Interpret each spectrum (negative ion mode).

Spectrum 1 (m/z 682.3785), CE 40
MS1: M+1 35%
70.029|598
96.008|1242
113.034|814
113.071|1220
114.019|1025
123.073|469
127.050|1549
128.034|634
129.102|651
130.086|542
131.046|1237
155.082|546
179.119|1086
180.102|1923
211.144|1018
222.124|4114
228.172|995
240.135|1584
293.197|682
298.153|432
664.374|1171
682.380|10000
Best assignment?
No formula scored well. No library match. Observed at 5.5 min.

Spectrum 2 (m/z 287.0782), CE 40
116.995|3079 "C2HN2O4-"
152.996|415
154.992|1437
182.987|3162
202.993|2046
212.046|3157 "C11H6N3O2- loss of C2H5NO2"
223.000|1060
255.052|10000 "C12H7N4O3- loss of CH4O"
266.988|476
287.078|3337 "C13H11N4O4- precursor"
Annotation?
Tentative composition C13H11N4O4-. The spectrum may be mixed. Observed at 5.5 min.

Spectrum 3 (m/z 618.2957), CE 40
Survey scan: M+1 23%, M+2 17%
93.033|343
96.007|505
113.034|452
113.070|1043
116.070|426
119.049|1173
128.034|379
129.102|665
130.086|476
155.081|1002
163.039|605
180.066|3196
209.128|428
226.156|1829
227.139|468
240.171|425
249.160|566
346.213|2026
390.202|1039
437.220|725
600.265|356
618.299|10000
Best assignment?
No formula scored well. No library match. Observed at 5.5 min.

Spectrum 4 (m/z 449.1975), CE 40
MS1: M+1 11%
78.958|580
88.039|1375 "C3H6NO2-"
96.008|580 "C4H2NO2-"
121.028|403 "C7H5O2-"
129.055|10000 "C6H9O3-"
131.045|519 "C4H7N2O3-"
185.165|456 "C10H21N2O-"
220.191|2008
414.167|2808 "C21H24N3O6- loss of H2O + NH3"
431.197|1027
What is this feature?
Likely formula C21H30N4O7 ([M-H]-, ion C21H29N4O7-). Class: Polypeptides. A better scan would help confirm this. Observed at 5.5 min.

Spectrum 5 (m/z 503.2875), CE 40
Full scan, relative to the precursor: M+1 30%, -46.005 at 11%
55.020|250 "C3H3O-"
55.921|325
74.023|340 "C2H4NO2-"
78.958|368
119.049|1080 "C8H7O-"
128.034|361 "C5H6NO3-"
129.102|1604 "C6H13N2O-"
130.086|487 "C6H12NO2-"
155.082|1273 "C7H11N2O2-"
162.889|264
163.039|600 "C9H7O3-"
180.066|3279 "C9H10NO3-"
226.156|1722 "C11H20N3O2-"
240.170|384 "C12H22N3O2-"
249.160|779
322.212|638
346.212|1860
503.288|10000 "C26H39N4O6- precursor"
Annotation?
Tentative composition C26H39N4O6-. Observed at 5.5 min.

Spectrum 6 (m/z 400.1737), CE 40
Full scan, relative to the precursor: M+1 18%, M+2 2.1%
78.958|491 "O3P-"
171.102|10000 "C9H15O3-"
368.147|1472 "C14H27NO8P- loss of CH4O"
400.176|1556 "C15H31NO9P- precursor"
Best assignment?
Likely formula C15H32NO9P ([M-H]-, ion C15H31NO9P-). Class: Glycerophospholipids. Observed at 5.5 min.

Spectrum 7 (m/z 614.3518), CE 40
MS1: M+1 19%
88.039|574 "C3H6NO2-"
96.008|1277 "C4H2NO2-"
98.023|788 "C4H4NO2-"
113.034|681 "C4H5N2O2-"
115.086|1487 "C5H11N2O-"
128.034|917 "C5H6NO3-"
130.086|4236 "C6H12NO2-"
151.087|919 "C8H11N2O-"
157.134|2014 "C8H17N2O-"
183.113|647 "C9H15N2O2-"
194.092|1136 "C9H12N3O2-"
195.077|634 "C9H11N2O3-"
201.124|1483 "C9H17N2O3-"
212.103|3015 "C9H14N3O3-"
214.156|1061 "C10H20N3O2-"
219.207|1310 "C11H27N2O2-"
313.225|728
357.214|1039
437.206|622
454.231|979
570.326|3389 "C25H44N7O8- loss of C2H4O"
614.355|10000
Best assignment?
Tentative composition C27H48N7O9-. Observed at 5.5 min.

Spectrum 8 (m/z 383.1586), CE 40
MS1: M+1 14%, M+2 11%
78.958|1058 "O3P-"
116.071|520 "C5H10NO2-"
125.096|1098 "C8H13O-"
130.086|517 "C6H12NO2-"
140.011|479 "C2H7NO4P-"
168.102|5293 "C9H14NO2-"
186.113|10000 "C9H16NO3-"
187.097|1016
214.048|442 "C5H13NO6P-"
383.160|5737 "C14H28N2O8P- precursor"
Identity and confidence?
Likely formula C14H29N2O8P ([M-H]-, ion C14H28N2O8P-). Class: Glycerophospholipids. Observed at 5.6 min.

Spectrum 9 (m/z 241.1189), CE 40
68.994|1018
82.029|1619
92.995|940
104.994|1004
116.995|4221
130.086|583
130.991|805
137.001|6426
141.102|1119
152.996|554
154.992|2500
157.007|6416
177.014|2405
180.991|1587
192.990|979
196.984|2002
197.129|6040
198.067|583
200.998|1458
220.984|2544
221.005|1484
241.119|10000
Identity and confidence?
Likely formula C11H18N2O4 ([M-H]-, ion C11H17N2O4-). The spectrum may be mixed. Observed at 5.6 min.

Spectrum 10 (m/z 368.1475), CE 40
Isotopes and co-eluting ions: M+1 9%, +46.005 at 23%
78.958|415 "O3P-"
171.102|10000 "C9H15O3-"
368.148|1808 "C14H27NO8P- precursor"
Identity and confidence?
Likely formula C14H28NO8P ([M-H]-, ion C14H27NO8P-). Class: Glycerophospholipids. Observed at 5.6 min.

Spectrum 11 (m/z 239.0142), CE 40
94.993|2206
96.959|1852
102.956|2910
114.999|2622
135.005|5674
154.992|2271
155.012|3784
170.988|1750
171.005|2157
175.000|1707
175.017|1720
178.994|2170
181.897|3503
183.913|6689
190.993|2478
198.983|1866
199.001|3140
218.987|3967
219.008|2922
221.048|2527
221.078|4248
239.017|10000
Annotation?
Losses from the precursor: HF to 219.008, C2H4O2 to 178.994. No formula scored well. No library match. The spectrum may be mixed. Observed at 5.6 min.

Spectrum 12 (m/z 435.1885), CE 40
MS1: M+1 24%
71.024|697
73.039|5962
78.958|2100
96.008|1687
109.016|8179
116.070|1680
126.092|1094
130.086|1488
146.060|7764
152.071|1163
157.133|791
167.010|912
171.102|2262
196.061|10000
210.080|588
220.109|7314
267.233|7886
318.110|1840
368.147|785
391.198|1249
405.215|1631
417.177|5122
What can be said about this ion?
Losses from the precursor: H2O to 417.177, CO2 to 391.198. Candidate ion formulas, none certain: C18H32N2O8P-, score 0.08. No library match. Observed at 5.6 min.

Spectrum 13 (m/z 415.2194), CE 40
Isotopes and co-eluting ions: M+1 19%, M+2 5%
74.024|1410 "C2H4NO2-"
78.958|3899
88.039|1041 "C3H6NO2-"
96.008|1860 "C4H2NO2-"
98.024|2423 "C4H4NO2-"
116.071|5986 "C5H10NO2-"
125.096|1825 "C8H13O-"
128.034|3984 "C5H6NO3-"
129.102|2280 "C6H13N2O-"
130.086|3860 "C6H12NO2-"
143.118|1779 "C7H15N2O-"
152.995|1371
157.134|1022 "C8H17N2O-"
183.113|1973 "C9H15N2O2-"
187.097|1570
221.954|1792
223.108|1165 "C11H15N2O3-"
227.103|2681 "C10H15N2O4-"
371.229|2698 "C17H31N4O5- loss of CO2"
380.183|7808 "C18H26N3O6- loss of H2O + NH3"
397.209|3853 "C18H29N4O6- loss of H2O"
415.221|10000 "C18H31N4O7- precursor"
Annotation?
Likely formula C18H32N4O7 ([M-H]-, ion C18H31N4O7-). Class: Polypeptides. A better scan would help confirm this. Observed at 5.6 min.

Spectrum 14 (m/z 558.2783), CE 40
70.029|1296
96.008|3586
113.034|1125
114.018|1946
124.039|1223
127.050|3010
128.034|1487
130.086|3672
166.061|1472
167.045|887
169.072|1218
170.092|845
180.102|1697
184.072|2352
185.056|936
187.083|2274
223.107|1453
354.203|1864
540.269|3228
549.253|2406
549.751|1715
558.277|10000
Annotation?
Losses from the precursor: H2O to 540.269. Candidate ion formulas, none certain: C29H40N3O8-, score 0.10. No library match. The spectrum may be mixed. Observed at 5.6 min.

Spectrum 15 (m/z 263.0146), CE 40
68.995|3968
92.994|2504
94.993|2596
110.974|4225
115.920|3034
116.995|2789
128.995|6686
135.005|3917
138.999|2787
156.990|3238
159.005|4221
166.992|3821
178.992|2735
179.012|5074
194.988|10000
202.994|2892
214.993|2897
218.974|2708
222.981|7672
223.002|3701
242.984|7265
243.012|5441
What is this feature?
No formula scored well. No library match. The spectrum may be mixed. Observed at 5.6 min.

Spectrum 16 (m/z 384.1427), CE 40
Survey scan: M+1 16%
78.958|2603 "O3P-"
97.065|981 "C6H9O-"
123.080|467 "C8H11O-"
125.096|8501 "C8H13O-"
140.011|1343 "C2H7NO4P-"
152.994|521 "C3H6O5P-"
168.102|753 "C9H14NO2-"
169.104|1082
186.113|1014 "C9H16NO3-"
187.095|7866 "C9H15O4-"
187.115|1724
196.037|1191
214.046|366 "C5H13NO6P-"
384.142|10000 "C14H27NO9P- precursor"
Which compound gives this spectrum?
A weak lead: LPE 9:1;O2, C14H28NO9P, [M-H]-. Observed at 5.6 min.

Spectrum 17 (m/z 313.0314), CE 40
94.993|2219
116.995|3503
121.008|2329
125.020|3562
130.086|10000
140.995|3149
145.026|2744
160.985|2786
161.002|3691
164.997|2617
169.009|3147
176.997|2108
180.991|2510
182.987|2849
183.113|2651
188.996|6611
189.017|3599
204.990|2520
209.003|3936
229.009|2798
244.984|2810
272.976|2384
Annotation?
Candidate ion formulas, none certain: C12H13N2O4S2-, score 0.26. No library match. The spectrum may be mixed. Observed at 5.6 min.

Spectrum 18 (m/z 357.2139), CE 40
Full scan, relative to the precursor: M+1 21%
78.958|696
96.008|597 "C4H2NO2-"
98.023|857 "C4H4NO2-"
109.016|458
129.102|739 "C6H13N2O-"
130.086|6079 "C6H12NO2-"
140.070|564 "C7H10NO2-"
166.087|572 "C9H12NO2-"
167.081|586 "C8H11N2O2-"
199.181|1527 "C11H23N2O-"
209.092|603 "C10H13N2O3-"
218.749|938
218.775|444
226.119|2480 "C10H16N3O3-"
241.072|1354
243.171|687 "C12H23N2O3-"
255.089|505
283.082|718
323.161|1804
324.974|519
340.187|2223 "C16H26N3O5- loss of NH3"
357.214|10000 "C16H29N4O5- precursor"
Which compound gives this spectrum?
[M-H]- of C16H30N4O5; a weak lead is Asn-Ile-Leu, CCC(C)C(NC(=O)C(N)CC(N)=O)C(=O)NC(CC(C)C)C(=O)O or something close to it. Class: Polypeptides. Observed at 5.6 min.

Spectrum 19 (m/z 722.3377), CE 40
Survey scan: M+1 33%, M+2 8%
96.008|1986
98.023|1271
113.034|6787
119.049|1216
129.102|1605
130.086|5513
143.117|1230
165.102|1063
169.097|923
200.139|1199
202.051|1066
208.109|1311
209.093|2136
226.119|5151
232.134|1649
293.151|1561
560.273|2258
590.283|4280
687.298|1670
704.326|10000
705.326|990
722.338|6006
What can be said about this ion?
Losses from the precursor: H2O to 704.326, H2O + NH3 to 687.298. No formula scored well. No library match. Observed at 5.6 min.

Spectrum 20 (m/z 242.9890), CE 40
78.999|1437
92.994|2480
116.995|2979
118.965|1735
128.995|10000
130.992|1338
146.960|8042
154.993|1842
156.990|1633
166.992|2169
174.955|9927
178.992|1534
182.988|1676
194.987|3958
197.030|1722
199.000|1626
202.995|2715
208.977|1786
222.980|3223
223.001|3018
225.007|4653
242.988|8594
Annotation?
Tentative composition C8H2F5O3-. The selected precursor is its M+2 isotope peak. The spectrum may be mixed. Observed at 5.6 min.

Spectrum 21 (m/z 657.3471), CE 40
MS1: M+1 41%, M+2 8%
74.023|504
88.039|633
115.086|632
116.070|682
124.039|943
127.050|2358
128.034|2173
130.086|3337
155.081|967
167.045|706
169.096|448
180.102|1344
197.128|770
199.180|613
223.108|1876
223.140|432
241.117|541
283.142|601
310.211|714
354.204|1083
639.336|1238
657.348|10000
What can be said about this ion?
Losses from the precursor: H2O to 639.336. Candidate ion formulas, none certain: C32H54N2O10P-, score 0.19; C34H49N4O9-, score 0.18. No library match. Observed at 5.6 min.

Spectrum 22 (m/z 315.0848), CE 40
91.054|6450
116.995|1996 "C5F3-"
129.055|5537 "C6H9O3-"
130.086|3430
142.992|721
143.010|747 "C7H2F3-"
163.039|10000
164.996|1022
166.992|685
169.047|1101
171.005|1558
182.987|1287
191.012|1453
210.981|916
211.019|1044
212.997|821
213.037|775
217.834|2133
217.861|1212
230.988|1250 "C9H2F3O4- loss of C6H12"
283.083|686
315.082|2576 "C15H14F3O4- precursor"
Identity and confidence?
Tentative composition C15H14F3O4-. The spectrum may be mixed. Observed at 5.6 min.

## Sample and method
Organism or sample type: Edwardsiella tarda
Mass spectrometer: Agilent 6470A
This injection: strain: ATCC 15947; material: Bacterial cells; medium: M9 minimal medium; treatment: exogenous L-arginine; time: 5 h; chromatography: Normal phase; Agilent ZORBAX Eclipse Plus C18 (100 x 2.1 mm, 3.5 µm)
Dataset: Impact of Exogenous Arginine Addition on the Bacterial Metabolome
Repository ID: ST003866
